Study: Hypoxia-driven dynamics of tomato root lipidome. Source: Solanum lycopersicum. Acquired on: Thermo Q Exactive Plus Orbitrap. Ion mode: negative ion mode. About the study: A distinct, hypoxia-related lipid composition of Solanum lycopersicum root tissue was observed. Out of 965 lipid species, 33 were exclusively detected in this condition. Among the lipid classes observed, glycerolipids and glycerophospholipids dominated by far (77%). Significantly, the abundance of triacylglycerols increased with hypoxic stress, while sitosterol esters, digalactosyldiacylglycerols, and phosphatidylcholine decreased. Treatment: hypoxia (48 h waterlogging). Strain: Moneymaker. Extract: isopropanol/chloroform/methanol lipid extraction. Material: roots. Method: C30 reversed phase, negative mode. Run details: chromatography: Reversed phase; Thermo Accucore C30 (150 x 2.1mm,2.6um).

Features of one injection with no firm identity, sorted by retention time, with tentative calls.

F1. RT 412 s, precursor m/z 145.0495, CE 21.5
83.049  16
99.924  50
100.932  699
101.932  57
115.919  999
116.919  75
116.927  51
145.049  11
Reads as inorganic or metal-containing ion. The spectrum may be mixed.

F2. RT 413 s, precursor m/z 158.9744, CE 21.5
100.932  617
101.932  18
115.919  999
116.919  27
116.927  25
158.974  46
Reads as inorganic or metal-containing ion.

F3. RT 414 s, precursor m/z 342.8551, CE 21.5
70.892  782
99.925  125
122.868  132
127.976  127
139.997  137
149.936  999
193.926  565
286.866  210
Reads as inorganic or metal-containing ion.

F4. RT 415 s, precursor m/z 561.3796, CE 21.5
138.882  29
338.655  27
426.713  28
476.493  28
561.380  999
Best ion formula, uncertain: C33H53O7-. This scan alone may not settle the call.

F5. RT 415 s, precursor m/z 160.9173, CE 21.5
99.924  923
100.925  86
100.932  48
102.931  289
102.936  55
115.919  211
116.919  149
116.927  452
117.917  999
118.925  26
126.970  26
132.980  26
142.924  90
Reads as inorganic or metal-containing ion. The spectrum may be mixed.

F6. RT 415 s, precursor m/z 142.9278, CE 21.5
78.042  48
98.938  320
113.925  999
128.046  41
Reads as inorganic or metal-containing ion.

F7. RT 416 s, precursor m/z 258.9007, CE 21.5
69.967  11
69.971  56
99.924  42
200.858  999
Reads as inorganic or metal-containing ion. This scan alone may not settle the call.

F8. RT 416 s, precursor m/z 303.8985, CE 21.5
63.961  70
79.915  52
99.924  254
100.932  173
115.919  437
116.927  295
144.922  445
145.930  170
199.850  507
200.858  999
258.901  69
Reads as inorganic or metal-containing ion.
